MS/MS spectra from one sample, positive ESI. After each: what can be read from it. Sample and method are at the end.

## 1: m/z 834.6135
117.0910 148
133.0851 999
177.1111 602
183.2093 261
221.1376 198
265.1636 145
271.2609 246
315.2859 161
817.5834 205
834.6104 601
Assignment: Ion C41H88NO15+, likely [M+NH4]+ of C41H84O15; structure open. Elutes at 552 s.
Assigned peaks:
117.0910: C6H13O2+
183.2093: C13H27+
221.1376: C10H21O5+
265.1636: C12H25O6+
271.2609: C17H35O2+
315.2859: C19H39O3+
817.5834: C41H85O15+ (loss of NH3)
834.6104: C41H88NO15+ (precursor)
Chance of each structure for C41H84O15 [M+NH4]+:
CCCCCCCCCCCCCOCCOCCOCCOCCOCCOCCOCCOCCOCCOCCOCCOCCOCCOCCO (28%)
CC(C)CCCCCCCCCCOCCOCCOCCOCCOCCOCCOCCOCCOCCOCCOCCOCCOCCOCCO (10%)
other (62%)

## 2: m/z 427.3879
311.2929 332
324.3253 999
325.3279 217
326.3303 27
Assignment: Tentatively carboxymethyl-dimethyl-[3-(octadecanoylamino)propyl]azanium, CCCCCCCCCCCCCCCCCC(=O)NCCC[N+](C)(C)CC(=O)[O-] or a related isomer (C25H50N2O3, [M+H]+). Elutes at 524 s.
Assigned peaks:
311.2929: C20H39O2+
324.3253: C21H42NO+
Chance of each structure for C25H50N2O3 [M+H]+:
carboxymethyl-dimethyl-[3-(octadecanoylamino)propyl]azanium, CCCCCCCCCCCCCCCCCC(=O)NCCC[N+](C)(C)CC(=O)[O-] (53%)
other (47%)

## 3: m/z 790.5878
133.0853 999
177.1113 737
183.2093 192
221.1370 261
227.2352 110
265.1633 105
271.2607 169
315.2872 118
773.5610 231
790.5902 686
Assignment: Tentative composition C39H84NO14+. Elutes at 553 s.
Assigned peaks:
183.2093: C13H27+
221.1370: C10H21O5+
227.2352: C15H31O+
265.1633: C12H25O6+
271.2607: C17H35O2+
315.2872: C19H39O3+
773.5610: C39H81O14+ (loss of NH3)
790.5902: C39H84NO14+ (precursor)
Chance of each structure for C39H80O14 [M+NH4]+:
CCCCCCCCCCCCCOCCOCCOCCOCCOCCOCCOCCOCCOCCOCCOCCOCCOCCO (22%)
CC(C)CCCCCCCCCCOCCOCCOCCOCCOCCOCCOCCOCCOCCOCCOCCOCCOCCO (4%)
other (74%)

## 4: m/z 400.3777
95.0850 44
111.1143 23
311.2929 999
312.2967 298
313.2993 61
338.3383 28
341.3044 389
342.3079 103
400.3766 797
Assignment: Ion C24H50NO3+, likely [M]+ of C24H50NO3; structure open. Elutes at 536 s.
Assigned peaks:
95.0850: C7H11+
311.2929: C20H39O2+ (loss of C4H11NO)
341.3044: C21H41O3+ (loss of C3H9N)
400.3766: C24H50NO3+ (precursor)

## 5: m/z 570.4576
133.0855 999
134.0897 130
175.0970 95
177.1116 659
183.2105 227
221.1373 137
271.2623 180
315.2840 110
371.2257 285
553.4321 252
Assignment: Ion C29H64NO9+, likely [M+NH4]+ of C29H60O9; structure open. Elutes at 562 s.
Assigned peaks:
175.0970: C8H15O4+
183.2105: C13H27+
221.1373: C10H21O5+
271.2623: C17H35O2+
371.2257: C16H35O9+
553.4321: C29H61O9+ (loss of NH3)
Chance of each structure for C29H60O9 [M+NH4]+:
CCCCCCCCCCCCCOCCOCCOCCOCCOCCOCCOCCOCCO (32%)
CC(C)CCCCCCCCCCOCCOCCOCCOCCOCCOCCOCCOCCO (7%)
other (61%)

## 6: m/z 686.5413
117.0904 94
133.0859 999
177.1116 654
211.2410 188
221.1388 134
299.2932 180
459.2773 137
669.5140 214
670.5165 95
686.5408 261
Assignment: Ion C35H76NO11+, likely [M+NH4]+ of C35H72O11; structure open. A better scan would help confirm this. Elutes at 612 s.
Assigned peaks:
117.0904: C6H13O2+
211.2410: C15H31+
221.1388: C10H21O5+
299.2932: C19H39O2+
459.2773: C20H43O11+
669.5140: C35H73O11+ (loss of NH3)
686.5408: C35H76NO11+ (precursor)
Chance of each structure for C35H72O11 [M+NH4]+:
CCCCCCCCCCCCCCCOCCOCCOCCOCCOCCOCCOCCOCCOCCOCCO (33%)
other (67%)

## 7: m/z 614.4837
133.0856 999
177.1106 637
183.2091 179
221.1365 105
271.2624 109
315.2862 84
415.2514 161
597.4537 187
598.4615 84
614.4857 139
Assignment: Tentatively CCCCCCCCCCCCCOCCOCCOCCOCCOCCOCCOCCOCCOCCO or a related isomer (C31H64O10, [M+NH4]+). Elutes at 560 s.
Assigned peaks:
183.2091: C13H27+
221.1365: C10H21O5+
271.2624: C17H35O2+
315.2862: C19H39O3+
415.2514: C18H39O10+
597.4537: C31H65O10+ (loss of NH3)
614.4857: C31H68NO10+ (precursor)
Chance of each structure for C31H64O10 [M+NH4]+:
CCCCCCCCCCCCCOCCOCCOCCOCCOCCOCCOCCOCCOCCO (37%)
CC(C)CCCCCCCCCCOCCOCCOCCOCCOCCOCCOCCOCCOCCO (6%)
CCCCCCCCCCC(C)COCCOCCOCCOCCOCCOCCOCCOCCOCCO (4%)
other (53%)

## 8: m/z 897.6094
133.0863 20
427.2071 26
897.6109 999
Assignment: Ion C44H90NaO16+, likely [M+Na]+ of C44H90O16; structure open. Class: Organooxygen compounds. Another ion of the same compound would help confirm this. Elutes at 575 s.

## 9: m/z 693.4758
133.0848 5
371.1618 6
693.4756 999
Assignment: The ion is C34H70NaO12+. Another ion of the same compound would help confirm this. Elutes at 532 s.

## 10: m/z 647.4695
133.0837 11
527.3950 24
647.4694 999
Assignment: Ion C33H68NaO10+, likely [M+Na]+ of C33H68O10; structure open. A better scan would help confirm this. Elutes at 602 s.
Chance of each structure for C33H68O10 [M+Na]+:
CCCCCCCCCCCCCCCOCCOCCOCCOCCOCCOCCOCCOCCOCCO (17%)
CCCCCCCCCCCCOCC(C)OCC(C)OCC(C)OCCOCCOCCOCCOCCOCCO (7%)
CCCCCCCCCCCCCOCCOCCOCCOCCOCCOCCOCCOCCOCCOCC (6%)
other (70%)

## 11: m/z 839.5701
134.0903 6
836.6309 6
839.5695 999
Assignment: The ion is C41H84NaO15+. Another ion of the same compound would help confirm this. Elutes at 553 s.

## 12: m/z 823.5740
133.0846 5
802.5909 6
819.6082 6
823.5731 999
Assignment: Tentative composition C41H84NaO14+. Another ion of the same compound would help confirm this. Elutes at 604 s.

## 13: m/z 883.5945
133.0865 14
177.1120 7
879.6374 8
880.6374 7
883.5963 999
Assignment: Tentative composition C43H88NaO16+. Another ion of the same compound would help confirm this. Elutes at 549 s.

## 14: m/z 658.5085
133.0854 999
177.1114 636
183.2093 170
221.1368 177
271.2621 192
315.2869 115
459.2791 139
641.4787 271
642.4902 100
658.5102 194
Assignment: Tentatively C13-Alcohol-10-ethoxylate, CCCCCCCCCCCCCOCCOCCOCCOCCOCCOCCOCCOCCOCCOCCO or a related isomer (C33H68O11, [M+NH4]+). Elutes at 558 s.
Assigned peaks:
183.2093: C13H27+
221.1368: C10H21O5+
271.2621: C17H35O2+
315.2869: C19H39O3+
459.2791: C20H43O11+
641.4787: C33H69O11+ (loss of NH3)
658.5102: C33H72NO11+ (precursor)
Chance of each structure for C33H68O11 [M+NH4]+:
C13-Alcohol-10-ethoxylate, CCCCCCCCCCCCCOCCOCCOCCOCCOCCOCCOCCOCCOCCOCCO (41%)
CC(C)CCCCCCCCCCOCCOCCOCCOCCOCCOCCOCCOCCOCCOCCO (4%)
other (55%)

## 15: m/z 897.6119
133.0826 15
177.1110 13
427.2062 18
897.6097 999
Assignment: The ion is C44H90NaO16+. Another ion of the same compound would help confirm this. Elutes at 574 s.

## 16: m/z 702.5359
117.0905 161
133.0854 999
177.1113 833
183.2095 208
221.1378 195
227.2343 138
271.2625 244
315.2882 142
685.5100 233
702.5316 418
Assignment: Ion C35H76NO12+, likely [M+NH4]+ of C35H72O12; structure open. Elutes at 556 s.
Assigned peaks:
117.0905: C6H13O2+
183.2095: C13H27+
221.1378: C10H21O5+
227.2343: C15H31O+
271.2625: C17H35O2+
315.2882: C19H39O3+
685.5100: C35H73O12+ (loss of NH3)
702.5316: C35H76NO12+ (precursor)
Chance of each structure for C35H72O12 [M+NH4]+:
CCCCCCCCCCCCCOCCOCCOCCOCCOCCOCCOCCOCCOCCOCCOCCO (32%)
CC(C)CCCCCCCCCCOCCOCCOCCOCCOCCOCCOCCOCCOCCOCCOCCO (4%)
other (64%)

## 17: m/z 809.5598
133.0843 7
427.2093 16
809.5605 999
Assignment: Ion C40H82NaO14+, likely [M+Na]+ of C40H82O14; structure open. Another ion of the same compound would help confirm this. Elutes at 578 s.

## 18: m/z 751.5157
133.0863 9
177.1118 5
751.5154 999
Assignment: Ion C37H76NaO13+, likely [M+Na]+ of C37H76O13; structure open. Class: Organooxygen compounds. Another ion of the same compound would help confirm this. Elutes at 552 s.

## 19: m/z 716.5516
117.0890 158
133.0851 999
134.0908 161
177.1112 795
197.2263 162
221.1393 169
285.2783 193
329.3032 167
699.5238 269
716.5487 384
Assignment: Ion C36H78NO12+, likely [M+NH4]+ of C36H74O12; structure open. Elutes at 583 s.
Assigned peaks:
117.0890: C6H13O2+
197.2263: C14H29+
221.1393: C10H21O5+
285.2783: C18H37O2+
329.3032: C20H41O3+
699.5238: C36H75O12+ (loss of NH3)
716.5487: C36H78NO12+ (precursor)
Chance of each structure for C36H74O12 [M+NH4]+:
CCCCCCCCCCCCCCOCCOCCOCCOCCOCCOCCOCCOCCOCCOCCOCCO (43%)
other (57%)

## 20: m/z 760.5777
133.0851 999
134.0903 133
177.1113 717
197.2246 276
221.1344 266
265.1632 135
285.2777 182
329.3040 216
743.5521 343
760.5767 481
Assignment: Tentatively CCCCCCCCCCCCCCOCCOCCOCCOCCOCCOCCOCCOCCOCCOCCOCCOCCO or a related isomer (C38H78O13, [M+NH4]+). Elutes at 580 s.
Assigned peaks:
197.2246: C14H29+
221.1344: C17H17+
265.1632: C12H25O6+
285.2777: C18H37O2+
329.3040: C20H41O3+
743.5521: C38H79O13+ (loss of NH3)
760.5767: C38H82NO13+ (precursor)
Chance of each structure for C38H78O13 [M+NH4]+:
CCCCCCCCCCCCCCOCCOCCOCCOCCOCCOCCOCCOCCOCCOCCOCCOCCO (38%)
other (62%)

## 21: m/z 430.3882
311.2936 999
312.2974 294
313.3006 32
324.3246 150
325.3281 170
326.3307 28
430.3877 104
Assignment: Tentatively bis(2-hydroxyethyl)-methyl-(2-octadecanoyloxyethyl)azanium, CCCCCCCCCCCCCCCCCC(=O)OCC[N+](C)(CCO)CCO or a related isomer (C25H52NO4, [M]+). Elutes at 525 s.
Assigned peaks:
311.2936: C20H39O2+
324.3246: C21H42NO+
430.3877: C25H52NO4+ (precursor)
Chance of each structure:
bis(2-hydroxyethyl)-methyl-(2-octadecanoyloxyethyl)azanium, CCCCCCCCCCCCCCCCCC(=O)OCC[N+](C)(CCO)CCO as [M]+ (60%)
2-(2-prop-2-enoxyethoxy)ethyl octadecanoate, C=CCOCCOCCOC(=O)CCCCCCCCCCCCCCCCC as [M+NH4]+ (4%)
2-[2-[2-(methylamino)ethoxy]ethoxy]ethyl octadecanoate, CCCCCCCCCCCCCCCCCC(=O)OCCOCCOCCNC as [M+H]+ (3%)
other (33%)

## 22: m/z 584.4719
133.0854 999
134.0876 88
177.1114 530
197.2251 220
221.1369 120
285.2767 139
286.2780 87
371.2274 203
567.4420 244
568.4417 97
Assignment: Tentatively CCCCCCCCCCCCCCOCCOCCOCCOCCOCCOCCOCCOCCO or a related isomer (C30H62O9, [M+NH4]+). Elutes at 589 s.
Assigned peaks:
197.2251: C14H29+
221.1369: C10H21O5+
285.2767: C18H37O2+
371.2274: C16H35O9+
567.4420: C30H63O9+ (loss of NH3)
568.4417: C29H62NO9+ (loss of CH4)
Chance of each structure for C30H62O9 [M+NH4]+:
CCCCCCCCCCCCCCOCCOCCOCCOCCOCCOCCOCCOCCO (52%)
other (48%)

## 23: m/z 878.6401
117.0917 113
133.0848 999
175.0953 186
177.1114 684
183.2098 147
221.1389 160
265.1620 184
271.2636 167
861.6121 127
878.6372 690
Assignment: Tentative composition C43H92NO16+. Elutes at 550 s.
Assigned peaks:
117.0917: C6H13O2+
175.0953: C8H15O4+
183.2098: C13H27+
221.1389: C10H21O5+
265.1620: C12H25O6+
271.2636: C17H35O2+
861.6121: C43H89O16+ (loss of NH3)
878.6372: C43H92NO16+ (precursor)
Chance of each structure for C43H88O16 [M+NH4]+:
CCCCCCCCCCCCCOCCOCCOCCOCCOCCOCCOCCOCCOCCOCCOCCOCCOCCOCCOCCO (42%)
CC(C)CCCCCCCCCCOCCOCCOCCOCCOCCOCCOCCOCCOCCOCCOCCOCCOCCOCCOCCO (7%)
other (51%)

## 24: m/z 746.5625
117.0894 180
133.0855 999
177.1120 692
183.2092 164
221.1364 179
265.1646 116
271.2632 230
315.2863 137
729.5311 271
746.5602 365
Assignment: Tentative composition C37H80NO13+. Elutes at 554 s.
Assigned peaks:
117.0894: C6H13O2+
183.2092: C13H27+
221.1364: C10H21O5+
265.1646: C12H25O6+
271.2632: C17H35O2+
315.2863: C19H39O3+
729.5311: C37H77O13+ (loss of NH3)
746.5602: C37H80NO13+ (precursor)
Chance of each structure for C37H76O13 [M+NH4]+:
CCCCCCCCCCCCCOCCOCCOCCOCCOCCOCCOCCOCCOCCOCCOCCOCCO (28%)
CC(C)CCCCCCCCCCOCCOCCOCCOCCOCCOCCOCCOCCOCCOCCOCCOCCO (4%)
CCCCCCC(CCCCC)COCCOCCOCCOCCOCCOCCOCCOCCOCCOCCOCCOCCO (3%)
other (65%)

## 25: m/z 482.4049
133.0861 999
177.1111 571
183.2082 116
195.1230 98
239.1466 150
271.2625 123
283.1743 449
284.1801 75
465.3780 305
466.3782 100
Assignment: Ion C25H56NO7+, likely [M+NH4]+ of C25H52O7; structure open. Elutes at 565 s.
Assigned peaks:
195.1230: C8H19O5+
239.1466: C10H23O6+
283.1743: C12H27O7+
465.3780: C25H53O7+ (loss of NH3)
466.3782: C24H52NO7+ (loss of CH4)
Chance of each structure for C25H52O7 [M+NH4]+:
CCCCCCCCCCCCCOCCOCCOCCOCCOCCOCCO (24%)
CCCCCCCCCCCC(C)OCCOCCOCCOCCOCCOCCO (in silico) (8%)
other (68%)

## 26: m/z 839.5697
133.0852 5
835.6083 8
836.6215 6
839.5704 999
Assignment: The ion is C41H84NaO15+. Another ion of the same compound would help confirm this. Elutes at 550 s.

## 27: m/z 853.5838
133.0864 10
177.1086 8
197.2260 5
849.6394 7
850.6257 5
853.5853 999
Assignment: The ion is C42H86NaO15+. Another ion of the same compound would help confirm this. Elutes at 577 s.

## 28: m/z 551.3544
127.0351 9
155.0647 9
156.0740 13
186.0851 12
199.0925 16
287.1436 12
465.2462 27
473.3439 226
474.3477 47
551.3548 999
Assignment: Tentative composition C29H52NaO8+. Elutes at 522 s.

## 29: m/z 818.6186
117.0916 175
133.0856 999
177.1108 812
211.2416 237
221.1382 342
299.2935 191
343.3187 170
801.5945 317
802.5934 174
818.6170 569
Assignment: Tentatively CCCCCCCCCCCCCCCOCCOCCOCCOCCOCCOCCOCCOCCOCCOCCOCCOCCOCCO or a related isomer (C41H84O14, [M+NH4]+). Elutes at 605 s.
Assigned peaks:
117.0916: C6H13O2+
211.2416: C15H31+
221.1382: C10H21O5+
299.2935: C19H39O2+
343.3187: C21H43O3+
801.5945: C41H85O14+ (loss of NH3)
802.5934: C40H84NO14+ (loss of CH4)
818.6170: C41H88NO14+ (precursor)
Chance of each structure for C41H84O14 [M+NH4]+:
CCCCCCCCCCCCCCCOCCOCCOCCOCCOCCOCCOCCOCCOCCOCCOCCOCCOCCO (38%)
other (62%)

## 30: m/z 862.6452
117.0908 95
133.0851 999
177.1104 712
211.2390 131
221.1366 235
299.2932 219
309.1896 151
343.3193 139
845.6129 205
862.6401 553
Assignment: Tentatively CCCCCCCCCCCCCCCOCCOCCOCCOCCOCCOCCOCCOCCOCCOCCOCCOCCOCCOCCO or a related isomer (C43H88O15, [M+NH4]+). Class: Organooxygen compounds. Elutes at 603 s.
Assigned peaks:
117.0908: C6H13O2+
221.1366: C10H21O5+
299.2932: C19H39O2+
309.1896: C14H29O7+
343.3193: C21H43O3+
845.6129: C43H89O15+ (loss of NH3)
862.6401: C43H92NO15+ (precursor)
Chance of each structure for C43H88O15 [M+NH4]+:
CCCCCCCCCCCCCCCOCCOCCOCCOCCOCCOCCOCCOCCOCCOCCOCCOCCOCCOCCO (29%)
other (71%)

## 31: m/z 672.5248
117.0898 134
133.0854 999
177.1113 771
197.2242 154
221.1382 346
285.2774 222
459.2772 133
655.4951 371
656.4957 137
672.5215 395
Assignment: Tentatively CCCCCCCCCCCCCCOCCOCCOCCOCCOCCOCCOCCOCCOCCOCCO or a related isomer (C34H70O11, [M+NH4]+). Class: Organooxygen compounds. Elutes at 585 s.
Assigned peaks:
117.0898: C6H13O2+
197.2242: C14H29+
221.1382: C10H21O5+
285.2774: C18H37O2+
459.2772: C20H43O11+
655.4951: C34H71O11+ (loss of NH3)
672.5215: C34H74NO11+ (precursor)
Chance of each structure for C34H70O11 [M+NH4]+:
CCCCCCCCCCCCCCOCCOCCOCCOCCOCCOCCOCCOCCOCCOCCO (52%)
other (48%)

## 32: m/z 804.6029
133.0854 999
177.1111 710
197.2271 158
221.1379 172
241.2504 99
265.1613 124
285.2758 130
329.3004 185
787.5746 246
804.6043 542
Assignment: Ion C40H86NO14+, likely [M+NH4]+ of C40H82O14; structure open. A better scan would help confirm this. Elutes at 579 s.
Assigned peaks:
197.2271: C14H29+
221.1379: C10H21O5+
241.2504: C16H33O+
285.2758: C18H37O2+
787.5746: C40H83O14+ (loss of NH3)
804.6043: C40H86NO14+ (precursor)
Chance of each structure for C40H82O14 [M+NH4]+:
CCCCCCCCCCCCCCOCCOCCOCCOCCOCCOCCOCCOCCOCCOCCOCCOCCOCCO (21%)
other (79%)

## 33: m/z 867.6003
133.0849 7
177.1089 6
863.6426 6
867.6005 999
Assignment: Tentatively CCCCCCCCCCCCCCCOCCOCCOCCOCCOCCOCCOCCOCCOCCOCCOCCOCCOCCOCCO or a related isomer (C43H88O15, [M+Na]+). Elutes at 603 s.

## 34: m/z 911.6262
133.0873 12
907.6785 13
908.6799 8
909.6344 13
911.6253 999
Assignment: The ion is C45H92NaO16+. Another ion of the same compound would help confirm this. Elutes at 601 s.

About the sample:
Organism listed for the study: Homo sapiens
Instrument: maXis
Health: asthma
Material: child mattress dust
Data set: Mattress Dust
